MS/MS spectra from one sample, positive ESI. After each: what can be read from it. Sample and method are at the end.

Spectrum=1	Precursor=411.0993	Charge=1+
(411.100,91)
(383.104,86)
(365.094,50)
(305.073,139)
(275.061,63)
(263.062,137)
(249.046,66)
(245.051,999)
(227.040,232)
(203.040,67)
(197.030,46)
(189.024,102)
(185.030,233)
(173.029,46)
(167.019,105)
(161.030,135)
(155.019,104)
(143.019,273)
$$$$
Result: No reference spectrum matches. Formula candidates: C12H19N4O12+ (92% of fragment height); C19H18F3N2O3S+ (100% of fragment height). Top candidate: [M+H]+ of C12H18N4O12. Eluted at 21 s.

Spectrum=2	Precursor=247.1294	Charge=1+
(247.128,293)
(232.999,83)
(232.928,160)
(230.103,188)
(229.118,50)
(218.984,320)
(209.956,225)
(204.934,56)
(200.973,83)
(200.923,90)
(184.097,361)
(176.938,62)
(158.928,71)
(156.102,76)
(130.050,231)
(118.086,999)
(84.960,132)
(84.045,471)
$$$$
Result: Ion C10H19N2O5+, likely [M+H]+ of C10H18N2O5; structure open. Class: Carboxylic acids and derivatives. This scan alone may not settle the call. Eluted at 21 s.
Possible structures for C10H18N2O5 [M+H]+ (probability): 2-amino-5-[[(1S)-1-carboxybutyl]amino]-5-oxopentanoic acid, CCCC(NC(=O)CCC(N)C(=O)O)C(=O)O 28%; gamma-glutamylvaline, CC(C)C(NC(=O)CCC(N)C(=O)O)C(=O)O 24%; something else 48%

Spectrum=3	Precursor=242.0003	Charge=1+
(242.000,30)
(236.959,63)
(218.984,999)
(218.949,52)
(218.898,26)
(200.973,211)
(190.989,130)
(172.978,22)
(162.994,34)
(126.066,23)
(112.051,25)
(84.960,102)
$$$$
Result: Reads as inorganic or metal-containing ion. Eluted at 22 s.

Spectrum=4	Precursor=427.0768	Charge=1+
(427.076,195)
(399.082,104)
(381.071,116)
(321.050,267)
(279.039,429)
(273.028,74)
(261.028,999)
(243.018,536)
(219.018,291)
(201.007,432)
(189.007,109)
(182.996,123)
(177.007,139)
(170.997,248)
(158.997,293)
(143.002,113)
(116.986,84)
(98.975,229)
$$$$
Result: Reads as metal adduct ion. Eluted at 22 s.

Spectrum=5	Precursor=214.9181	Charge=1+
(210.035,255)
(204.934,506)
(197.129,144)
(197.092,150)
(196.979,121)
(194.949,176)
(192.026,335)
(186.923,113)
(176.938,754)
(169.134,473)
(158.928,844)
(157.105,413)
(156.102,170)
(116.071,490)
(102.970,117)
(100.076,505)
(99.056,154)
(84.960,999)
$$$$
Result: Reads as inorganic or metal-containing ion. This scan alone may not settle the call. Eluted at 24 s.

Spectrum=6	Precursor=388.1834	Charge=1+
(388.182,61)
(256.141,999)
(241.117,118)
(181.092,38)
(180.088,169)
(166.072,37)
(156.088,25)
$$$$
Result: Ion C15H26N5O7+, likely [M+H]+ of C15H25N5O7; structure open. Eluted at 24 s.

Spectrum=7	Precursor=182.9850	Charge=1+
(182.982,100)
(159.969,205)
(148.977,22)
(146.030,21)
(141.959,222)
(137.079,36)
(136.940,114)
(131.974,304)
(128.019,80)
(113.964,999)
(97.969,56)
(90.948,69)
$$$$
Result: Reads as inorganic or metal-containing ion. Eluted at 25 s.

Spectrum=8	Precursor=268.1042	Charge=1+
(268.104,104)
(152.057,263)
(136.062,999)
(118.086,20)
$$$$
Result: Ion C10H14N5O4+, likely [M+H]+ of C10H13N5O4; structure open. Eluted at 29 s.
Possible structures for C10H13N5O4 [M+H]+ (probability): 2-(hydroxymethyl)-5-(2-imino-1H-purin-9-yl)oxolane-3,4-diol, N=c1nc2c(c[nH]1)ncn2C1OC(CO)C(O)C1O 8%; Adenosine, Nc1ncnc2c1ncn2C1OC(CO)C(O)C1O 6%; 2-(6-aminopurin-9-yl)-5-methoxyoxolane-3,4-diol, COC1OC(n2cnc3c(N)ncnc32)C(O)C1O 6%; something else 80%

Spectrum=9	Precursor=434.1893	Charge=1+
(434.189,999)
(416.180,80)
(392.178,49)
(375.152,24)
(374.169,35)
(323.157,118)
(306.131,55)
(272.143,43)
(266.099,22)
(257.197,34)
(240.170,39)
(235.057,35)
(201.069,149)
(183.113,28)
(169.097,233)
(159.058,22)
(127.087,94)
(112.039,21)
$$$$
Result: Ion C17H32N5O4S2+, likely [M+H]+ of C17H31N5O4S2; structure open. Eluted at 30 s.

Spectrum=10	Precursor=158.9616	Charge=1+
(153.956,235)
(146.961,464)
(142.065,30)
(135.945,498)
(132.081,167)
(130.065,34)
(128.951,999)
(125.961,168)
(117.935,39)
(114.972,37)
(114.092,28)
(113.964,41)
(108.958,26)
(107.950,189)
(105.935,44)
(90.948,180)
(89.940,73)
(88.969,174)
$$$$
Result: Reads as inorganic or metal-containing ion. Eluted at 42 s.

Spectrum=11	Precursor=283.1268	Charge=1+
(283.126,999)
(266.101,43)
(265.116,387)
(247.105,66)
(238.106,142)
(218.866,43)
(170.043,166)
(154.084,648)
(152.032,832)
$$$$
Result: [M+Na]+ of C11H20N2O5; a weak lead is gamma-Glutamylleucine, CC(C)CC(NC(=O)CCC(N)C(=O)O)C(=O)O or something close to it. Class: Carboxylic acids and derivatives. Eluted at 59 s.
Possible structures for C11H20N2O5 [M+Na]+ (probability): gamma-Glutamylleucine, CC(C)CC(NC(=O)CCC(N)C(=O)O)C(=O)O 15%; gamma-Glu-Ile, CCC(C)C(NC(=O)CCC(N)C(=O)O)C(=O)O 5%; something else 80%

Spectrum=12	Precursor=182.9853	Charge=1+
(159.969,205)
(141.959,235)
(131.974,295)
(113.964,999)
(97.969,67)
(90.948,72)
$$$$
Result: Reads as inorganic or metal-containing ion. Eluted at 70 s.

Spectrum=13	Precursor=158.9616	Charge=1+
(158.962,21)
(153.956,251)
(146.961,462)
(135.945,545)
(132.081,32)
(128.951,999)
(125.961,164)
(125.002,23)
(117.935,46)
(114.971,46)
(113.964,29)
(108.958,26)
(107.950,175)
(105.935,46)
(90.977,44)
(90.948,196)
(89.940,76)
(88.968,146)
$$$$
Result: Reads as inorganic or metal-containing ion. Eluted at 103 s.

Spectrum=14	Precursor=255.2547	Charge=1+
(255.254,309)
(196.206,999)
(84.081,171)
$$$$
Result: Tentative composition C14H31N4+. Eluted at 141 s.

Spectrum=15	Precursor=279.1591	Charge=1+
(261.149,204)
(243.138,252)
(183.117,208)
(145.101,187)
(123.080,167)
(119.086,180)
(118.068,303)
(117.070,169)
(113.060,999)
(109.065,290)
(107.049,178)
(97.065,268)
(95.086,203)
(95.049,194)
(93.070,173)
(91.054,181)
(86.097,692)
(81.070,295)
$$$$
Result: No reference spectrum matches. No formula scored well. Mass differences fit H2O to 261.149, 2 H2O to 243.138. Fragments with one fitting formula: 113.060 C6H9O2+, 86.097 C5H12N+, 81.070 C6H9+. Often a marker: 86.097 (leucine or isoleucine immonium); isomers are possible. Eluted at 144 s.

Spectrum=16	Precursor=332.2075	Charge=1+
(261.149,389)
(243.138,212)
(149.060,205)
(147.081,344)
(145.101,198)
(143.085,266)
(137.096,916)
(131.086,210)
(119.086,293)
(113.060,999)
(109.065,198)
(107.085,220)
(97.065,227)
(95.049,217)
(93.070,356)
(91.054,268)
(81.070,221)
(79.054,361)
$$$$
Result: Tentative composition C16H30NO6+. This spectrum alone may not be enough to confirm it. Eluted at 146 s.

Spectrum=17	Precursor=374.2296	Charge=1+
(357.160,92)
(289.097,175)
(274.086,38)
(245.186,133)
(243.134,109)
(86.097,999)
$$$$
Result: [M+H]+ of C17H31N3O6; a weak lead is CC(C)CC(NC(=O)C(CC(C)C)NC(=O)CCC(N)C(=O)O)C(=O)O or something close to it. Class: Carboxylic acids and derivatives. Eluted at 155 s.
Possible structures for C17H31N3O6 [M+H]+ (probability): CC(C)CC(NC(=O)C(CC(C)C)NC(=O)CCC(N)C(=O)O)C(=O)O 41%; CCCCC(NC(=O)C(CC(C)C)NC(=O)CCC(N)C(=O)O)C(=O)O 4%; something else 55%

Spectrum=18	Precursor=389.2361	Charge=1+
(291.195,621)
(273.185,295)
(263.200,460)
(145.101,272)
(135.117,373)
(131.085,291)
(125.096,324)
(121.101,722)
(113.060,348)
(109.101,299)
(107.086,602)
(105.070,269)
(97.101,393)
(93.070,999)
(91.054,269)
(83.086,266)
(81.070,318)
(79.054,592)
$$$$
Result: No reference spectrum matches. Formula candidates: C20H37O5S+ (100% of fragment height). Fragments with one fitting formula: 107.086 C8H11+, 93.070 C7H9+, 79.054 C6H7+. Eluted at 161 s.

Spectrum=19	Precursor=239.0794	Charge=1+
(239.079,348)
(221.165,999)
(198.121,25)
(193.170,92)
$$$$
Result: The ion is C12H12N2NaO2+. This ion alone may not settle the call. Eluted at 164 s.

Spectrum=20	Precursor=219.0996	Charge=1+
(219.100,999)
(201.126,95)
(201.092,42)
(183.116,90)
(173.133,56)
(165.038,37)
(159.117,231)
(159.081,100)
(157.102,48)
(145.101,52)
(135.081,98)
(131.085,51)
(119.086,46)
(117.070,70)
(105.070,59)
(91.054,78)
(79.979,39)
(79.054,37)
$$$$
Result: The ion is C11H16NaO3+. This ion alone may not settle the call. Eluted at 165 s.

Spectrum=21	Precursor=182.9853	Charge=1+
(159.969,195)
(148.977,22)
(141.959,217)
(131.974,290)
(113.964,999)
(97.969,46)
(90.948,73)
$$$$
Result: Reads as inorganic or metal-containing ion. Eluted at 165 s.

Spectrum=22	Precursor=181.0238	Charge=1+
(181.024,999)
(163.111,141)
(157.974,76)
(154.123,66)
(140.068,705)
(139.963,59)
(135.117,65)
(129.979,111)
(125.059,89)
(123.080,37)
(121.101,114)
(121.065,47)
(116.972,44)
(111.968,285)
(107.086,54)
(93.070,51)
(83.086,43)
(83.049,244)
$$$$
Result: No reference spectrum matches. No formula scored well. Eluted at 167 s.

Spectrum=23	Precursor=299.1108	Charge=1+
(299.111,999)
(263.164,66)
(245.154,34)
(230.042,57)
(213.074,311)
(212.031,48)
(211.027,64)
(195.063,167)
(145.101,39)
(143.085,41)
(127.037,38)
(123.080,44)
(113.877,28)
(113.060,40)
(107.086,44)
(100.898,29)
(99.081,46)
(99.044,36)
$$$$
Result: Tentative composition C12H20NaO7+. This scan alone may not settle the call. Eluted at 169 s.

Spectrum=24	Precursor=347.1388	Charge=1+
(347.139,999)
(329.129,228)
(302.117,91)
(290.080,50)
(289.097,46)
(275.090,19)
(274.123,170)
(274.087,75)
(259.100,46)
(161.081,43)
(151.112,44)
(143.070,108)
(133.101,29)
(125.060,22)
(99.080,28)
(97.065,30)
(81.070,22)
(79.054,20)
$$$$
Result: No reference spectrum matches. Formula candidates: C21H19N2O3+ (89% of fragment height); C13H23N4O5S+ (94% of fragment height). Top candidate: [M+H]+ of C21H18N2O3. Mass differences fit H2O to 329.129, CH3NO to 302.117. Fragments with one fitting formula: 151.112 C10H15O+, 143.070 C7H11O3+, 97.065 C6H9O+. Eluted at 178 s.

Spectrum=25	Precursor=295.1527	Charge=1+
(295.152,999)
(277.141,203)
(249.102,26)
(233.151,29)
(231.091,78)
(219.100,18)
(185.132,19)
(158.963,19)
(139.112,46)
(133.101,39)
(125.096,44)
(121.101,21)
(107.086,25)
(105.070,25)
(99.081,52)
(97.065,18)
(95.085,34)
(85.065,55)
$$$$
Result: Tentative composition C14H24NaO5+. This scan alone may not settle the call. Eluted at 179 s.

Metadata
Source given for the study: intertidal stromatolite eubacteria ensemble
Instrument: Q Exactive
Preparation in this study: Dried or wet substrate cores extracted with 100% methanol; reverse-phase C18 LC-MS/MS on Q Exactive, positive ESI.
Run details: core depth: 0-1cm; setting: Middle of pool; method: C18 reverse phase, positive ESI, Q Exactive; extract: methanol (100%); material: stromatolite substrate core; time: day 2
Project: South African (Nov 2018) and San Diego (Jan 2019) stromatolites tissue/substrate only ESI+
